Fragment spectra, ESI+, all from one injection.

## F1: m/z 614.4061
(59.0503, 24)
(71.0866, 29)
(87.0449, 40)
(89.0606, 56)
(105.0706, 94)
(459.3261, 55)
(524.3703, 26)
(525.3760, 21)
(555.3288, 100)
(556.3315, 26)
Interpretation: Low-mass fragments fit 105.0706 C8H9+, 89.0606 C4H9O2+, 87.0449 C4H7O2+, 71.0866 C5H11+. Commonly read as 89.0606 (polyethylene glycol unit), though other structures fit. Retention time: 17.0 min.

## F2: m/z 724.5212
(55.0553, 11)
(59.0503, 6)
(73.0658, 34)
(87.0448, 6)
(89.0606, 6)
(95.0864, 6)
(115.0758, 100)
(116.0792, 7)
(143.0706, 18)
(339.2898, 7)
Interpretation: Tentative composition C39H76NNaO7P+. This ion alone may not settle the call. Retention time: 17.0 min.
Peak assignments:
m/z 55.0553 C4H7+
m/z 59.0503 C3H7O+
m/z 73.0658 C4H9O+
m/z 87.0448 C4H7O2+
m/z 95.0864 C7H11+
m/z 115.0758 C6H11O2+

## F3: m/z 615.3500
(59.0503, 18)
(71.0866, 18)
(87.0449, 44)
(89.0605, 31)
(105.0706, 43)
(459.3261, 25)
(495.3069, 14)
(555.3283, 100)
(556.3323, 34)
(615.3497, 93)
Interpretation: Tentative composition C33H52NaO9+. Retention time: 17.0 min.
Peak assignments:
m/z 59.0503 C3H7O+
m/z 71.0866 C5H11+
m/z 87.0449 C4H7O2+
m/z 105.0706 C8H9+
m/z 555.3283 C31H48NaO7+
m/z 615.3497 precursor

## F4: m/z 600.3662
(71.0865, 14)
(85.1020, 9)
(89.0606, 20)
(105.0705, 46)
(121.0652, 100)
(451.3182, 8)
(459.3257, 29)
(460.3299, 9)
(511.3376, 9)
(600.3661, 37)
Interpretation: C33H55KNO6+; most likely C33H55NO6 as [M+K]+. No structure assigned. This ion alone may not settle the call. Retention time: 17.0 min.
Peak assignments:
m/z 71.0865 C5H11+
m/z 85.1020 C6H13+
m/z 105.0705 C8H9+
m/z 121.0652 C8H9O+
m/z 451.3182 C25H48KO4+
m/z 600.3661 precursor

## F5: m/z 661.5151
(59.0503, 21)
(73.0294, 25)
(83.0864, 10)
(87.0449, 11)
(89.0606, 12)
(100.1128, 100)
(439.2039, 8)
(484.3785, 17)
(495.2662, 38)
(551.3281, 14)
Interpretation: Tentative composition C39H69N2O6+. Retention time: 17.0 min.
Peak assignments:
m/z 59.0503 C3H7O+
m/z 73.0294 C3H5O2+
m/z 83.0864 C6H11+
m/z 87.0449 C4H7O2+
m/z 100.1128 C6H14N+
m/z 484.3785 C31H50NO3+

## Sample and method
Source: Fusarium fujikuroi
Instrument: Q Exactive
Material: culture extract
Treatment: unconditioned medium control
Medium: high-nitrogen ICI medium (60 mM NH4NO3)
Project: Fusarium
Repository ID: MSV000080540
